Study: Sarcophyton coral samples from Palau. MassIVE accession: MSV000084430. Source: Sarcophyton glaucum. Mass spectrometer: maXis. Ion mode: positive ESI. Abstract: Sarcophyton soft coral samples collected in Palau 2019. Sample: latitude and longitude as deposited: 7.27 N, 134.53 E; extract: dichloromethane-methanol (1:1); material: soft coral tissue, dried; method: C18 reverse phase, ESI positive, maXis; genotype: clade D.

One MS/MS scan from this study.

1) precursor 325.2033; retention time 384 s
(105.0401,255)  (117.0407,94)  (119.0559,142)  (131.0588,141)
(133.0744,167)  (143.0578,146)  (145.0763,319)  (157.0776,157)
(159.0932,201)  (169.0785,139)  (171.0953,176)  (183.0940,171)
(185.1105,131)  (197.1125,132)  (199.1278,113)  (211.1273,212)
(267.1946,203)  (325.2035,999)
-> No annotation.
